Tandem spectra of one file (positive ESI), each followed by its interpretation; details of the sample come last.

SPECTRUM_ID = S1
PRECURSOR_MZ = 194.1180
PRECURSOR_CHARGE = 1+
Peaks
pic 58.066 intensité 21.86 C3H8N+
pic 71.952 intensité 1.83
pic 107.049 intensité 2.49
pic 111.968 intensité 2.78
pic 135.044 intensité 62.30 C8H7O2+ (C3H9N lost)
pic 136.047 intensité 4.32
pic 148.977 intensité 2.36
pic 194.118 intensité 100.00 C11H16NO2+ (precursor)
Interpretation: Tentatively (4-carboxyphenyl)methyl-trimethylazanium, C[N+](C)(C)Cc1ccc(C(=O)O)cc1 (C11H16NO2, [M]+). Elutes at 6.6 min.
Ranked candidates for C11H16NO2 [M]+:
(4-carboxyphenyl)methyl-trimethylazanium, C[N+](C)(C)Cc1ccc(C(=O)O)cc1 (0.58)
(3-carboxyphenyl)methyl-trimethylazanium, C[N+](C)(C)Cc1cccc(C(=O)O)c1 (0.06)
something else (0.36)

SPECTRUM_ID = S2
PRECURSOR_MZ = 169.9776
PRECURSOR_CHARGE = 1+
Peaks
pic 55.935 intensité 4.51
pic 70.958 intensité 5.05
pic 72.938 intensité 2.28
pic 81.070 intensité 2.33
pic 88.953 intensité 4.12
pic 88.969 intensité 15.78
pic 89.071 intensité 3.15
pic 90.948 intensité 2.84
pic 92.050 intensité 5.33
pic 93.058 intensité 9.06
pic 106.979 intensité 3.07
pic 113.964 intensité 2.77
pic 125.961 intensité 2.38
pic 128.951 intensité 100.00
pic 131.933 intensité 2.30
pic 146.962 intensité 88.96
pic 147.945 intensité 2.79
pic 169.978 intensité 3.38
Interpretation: Likely inorganic or metal-containing ion. Elutes at 6.6 min.

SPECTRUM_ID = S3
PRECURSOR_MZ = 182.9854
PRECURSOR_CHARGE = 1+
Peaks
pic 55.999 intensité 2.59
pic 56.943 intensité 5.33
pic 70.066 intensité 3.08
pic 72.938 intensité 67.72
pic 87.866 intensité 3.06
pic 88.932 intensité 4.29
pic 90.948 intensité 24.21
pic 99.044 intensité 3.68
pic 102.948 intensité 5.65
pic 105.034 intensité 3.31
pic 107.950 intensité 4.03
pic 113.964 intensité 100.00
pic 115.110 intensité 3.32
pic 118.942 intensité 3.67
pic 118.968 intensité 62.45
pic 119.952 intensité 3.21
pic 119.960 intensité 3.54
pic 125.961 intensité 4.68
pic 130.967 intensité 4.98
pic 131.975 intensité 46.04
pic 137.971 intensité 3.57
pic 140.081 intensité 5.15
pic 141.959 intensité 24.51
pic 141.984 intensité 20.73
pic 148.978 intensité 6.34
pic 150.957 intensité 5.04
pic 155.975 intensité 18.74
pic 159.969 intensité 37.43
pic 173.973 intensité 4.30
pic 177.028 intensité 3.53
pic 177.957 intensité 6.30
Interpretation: Likely inorganic or metal-containing ion. Elutes at 6.6 min.

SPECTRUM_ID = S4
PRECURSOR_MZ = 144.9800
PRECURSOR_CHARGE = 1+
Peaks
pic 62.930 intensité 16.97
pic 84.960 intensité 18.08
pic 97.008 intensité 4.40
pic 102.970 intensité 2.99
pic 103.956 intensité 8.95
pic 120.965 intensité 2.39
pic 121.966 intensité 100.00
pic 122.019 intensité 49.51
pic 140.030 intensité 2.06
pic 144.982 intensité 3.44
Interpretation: Likely inorganic or metal-containing ion. Elutes at 6.6 min.

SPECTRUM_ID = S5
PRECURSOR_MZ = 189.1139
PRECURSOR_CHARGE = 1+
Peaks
pic 60.012 intensité 5.55
pic 66.884 intensité 5.28
pic 75.917 intensité 5.31
pic 86.018 intensité 6.03
pic 102.100 intensité 6.01
pic 108.056 intensité 7.31 C5H6N3+ (C5H7N lost)
pic 148.087 intensité 22.46 C8H10N3+ (C2H3N lost)
pic 158.062 intensité 7.07
pic 172.088 intensité 14.39 C10H10N3+ (NH3 lost)
pic 173.082 intensité 7.23 C9H9N4+ (CH4 lost)
pic 174.215 intensité 6.47
pic 189.114 intensité 100.00 C10H13N4+ (precursor)
Interpretation: Ion formula probably C10H13N4+. Elutes at 6.6 min.

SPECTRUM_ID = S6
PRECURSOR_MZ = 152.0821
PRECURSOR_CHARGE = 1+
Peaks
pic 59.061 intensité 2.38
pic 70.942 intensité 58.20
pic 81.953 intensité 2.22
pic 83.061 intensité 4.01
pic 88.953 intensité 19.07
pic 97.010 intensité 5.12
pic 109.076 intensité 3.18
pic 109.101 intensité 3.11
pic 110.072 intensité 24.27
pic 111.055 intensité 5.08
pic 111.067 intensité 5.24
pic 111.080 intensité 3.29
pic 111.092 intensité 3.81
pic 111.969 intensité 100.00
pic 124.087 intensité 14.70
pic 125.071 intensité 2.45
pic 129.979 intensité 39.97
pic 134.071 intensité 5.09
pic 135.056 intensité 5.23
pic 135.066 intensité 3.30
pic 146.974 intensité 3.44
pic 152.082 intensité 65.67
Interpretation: Ion formula probably C7H10N3O+. This spectrum alone may not be enough to confirm it. Some main peaks are unassigned, so the spectrum may be mixed. Elutes at 6.7 min.

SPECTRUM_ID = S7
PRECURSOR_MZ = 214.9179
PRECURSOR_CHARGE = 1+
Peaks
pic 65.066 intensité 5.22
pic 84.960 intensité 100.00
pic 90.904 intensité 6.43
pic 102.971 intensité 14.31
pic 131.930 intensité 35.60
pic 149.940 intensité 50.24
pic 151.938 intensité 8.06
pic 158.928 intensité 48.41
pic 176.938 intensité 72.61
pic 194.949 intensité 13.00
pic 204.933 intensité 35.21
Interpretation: Likely inorganic or metal-containing ion. Elutes at 6.7 min.

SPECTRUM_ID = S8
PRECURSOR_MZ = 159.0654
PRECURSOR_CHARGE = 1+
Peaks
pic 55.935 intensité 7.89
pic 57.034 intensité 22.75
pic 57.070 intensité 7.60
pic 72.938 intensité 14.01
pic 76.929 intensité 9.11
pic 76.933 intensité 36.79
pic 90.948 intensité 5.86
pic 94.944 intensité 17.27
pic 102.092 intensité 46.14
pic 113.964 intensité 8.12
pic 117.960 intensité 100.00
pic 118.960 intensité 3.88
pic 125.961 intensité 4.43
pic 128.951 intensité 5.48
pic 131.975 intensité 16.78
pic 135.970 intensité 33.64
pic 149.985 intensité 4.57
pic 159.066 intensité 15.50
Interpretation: Ion formula probably C7H11O4+. This scan alone may not settle the call. Some main peaks are unassigned, so the spectrum may be mixed. Elutes at 6.7 min.

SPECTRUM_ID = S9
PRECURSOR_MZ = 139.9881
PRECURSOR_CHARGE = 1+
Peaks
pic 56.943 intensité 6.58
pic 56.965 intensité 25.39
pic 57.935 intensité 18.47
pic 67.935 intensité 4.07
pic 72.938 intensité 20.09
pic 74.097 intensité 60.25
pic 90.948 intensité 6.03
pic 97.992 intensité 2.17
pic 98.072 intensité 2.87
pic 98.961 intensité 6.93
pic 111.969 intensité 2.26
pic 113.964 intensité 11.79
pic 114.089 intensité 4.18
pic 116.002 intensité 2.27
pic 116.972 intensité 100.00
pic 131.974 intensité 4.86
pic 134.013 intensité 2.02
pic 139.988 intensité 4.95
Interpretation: Likely inorganic or metal-containing ion. Elutes at 6.7 min.

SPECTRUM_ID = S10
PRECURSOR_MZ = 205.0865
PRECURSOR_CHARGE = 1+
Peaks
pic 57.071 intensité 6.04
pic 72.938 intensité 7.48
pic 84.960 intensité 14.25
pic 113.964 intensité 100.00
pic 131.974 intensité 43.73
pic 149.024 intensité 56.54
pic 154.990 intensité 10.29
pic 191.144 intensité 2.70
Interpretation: Ion formula C12H13O3+; adduct and structure open. This scan alone may not settle the call. Some main peaks are unassigned, so the spectrum may be mixed. Elutes at 6.8 min.

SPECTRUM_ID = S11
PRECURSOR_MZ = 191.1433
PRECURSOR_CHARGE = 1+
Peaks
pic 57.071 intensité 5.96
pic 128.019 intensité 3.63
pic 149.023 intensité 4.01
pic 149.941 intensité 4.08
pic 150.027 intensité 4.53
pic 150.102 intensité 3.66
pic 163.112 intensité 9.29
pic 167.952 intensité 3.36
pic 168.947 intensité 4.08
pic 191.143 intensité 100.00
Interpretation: Ion formula probably C13H19O+. Elutes at 6.8 min.

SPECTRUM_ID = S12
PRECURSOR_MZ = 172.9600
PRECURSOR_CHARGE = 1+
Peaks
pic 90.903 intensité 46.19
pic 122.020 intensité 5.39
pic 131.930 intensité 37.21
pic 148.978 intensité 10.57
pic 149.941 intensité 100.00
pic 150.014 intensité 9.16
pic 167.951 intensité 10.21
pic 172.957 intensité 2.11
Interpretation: Likely inorganic or metal-containing ion. Elutes at 6.8 min.

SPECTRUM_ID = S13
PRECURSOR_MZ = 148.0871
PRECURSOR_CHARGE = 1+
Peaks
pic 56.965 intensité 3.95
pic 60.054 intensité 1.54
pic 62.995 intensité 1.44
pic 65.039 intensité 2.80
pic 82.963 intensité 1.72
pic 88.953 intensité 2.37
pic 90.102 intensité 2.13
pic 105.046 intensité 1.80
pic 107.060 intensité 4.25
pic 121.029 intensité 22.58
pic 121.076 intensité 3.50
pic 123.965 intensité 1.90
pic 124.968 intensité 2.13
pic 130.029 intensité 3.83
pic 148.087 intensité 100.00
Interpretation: Ion formula probably C8H10N3+. Elutes at 6.8 min.

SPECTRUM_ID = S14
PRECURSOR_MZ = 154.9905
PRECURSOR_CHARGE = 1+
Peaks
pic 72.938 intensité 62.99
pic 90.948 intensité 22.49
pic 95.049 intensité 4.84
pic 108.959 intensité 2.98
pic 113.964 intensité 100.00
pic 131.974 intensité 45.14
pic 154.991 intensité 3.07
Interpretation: Likely inorganic or metal-containing ion. Elutes at 6.8 min.

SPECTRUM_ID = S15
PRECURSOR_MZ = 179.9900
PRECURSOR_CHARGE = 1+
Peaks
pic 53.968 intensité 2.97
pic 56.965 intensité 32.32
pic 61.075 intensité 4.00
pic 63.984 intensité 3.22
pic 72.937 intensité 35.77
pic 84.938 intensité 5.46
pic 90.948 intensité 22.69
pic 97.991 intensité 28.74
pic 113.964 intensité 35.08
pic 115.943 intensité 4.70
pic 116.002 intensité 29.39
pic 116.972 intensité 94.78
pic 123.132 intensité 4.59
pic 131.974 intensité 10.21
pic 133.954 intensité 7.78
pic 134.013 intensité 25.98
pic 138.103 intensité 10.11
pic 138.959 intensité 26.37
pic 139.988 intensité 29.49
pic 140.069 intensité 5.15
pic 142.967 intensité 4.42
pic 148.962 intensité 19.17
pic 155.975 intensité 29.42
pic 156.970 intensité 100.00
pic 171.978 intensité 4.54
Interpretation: Likely inorganic or metal-containing ion. Elutes at 6.8 min.

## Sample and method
Organism or sample type: Homo sapiens
Acquired on: Q Exactive
Preparation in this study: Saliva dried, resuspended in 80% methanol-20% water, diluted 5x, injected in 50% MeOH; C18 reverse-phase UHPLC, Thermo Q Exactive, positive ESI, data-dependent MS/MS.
Extract: 80% methanol
Material: saliva
Time: 10:00 h
Data set: SEED - Saliva Dataset
Tags: saliva, human, SEED
MassIVE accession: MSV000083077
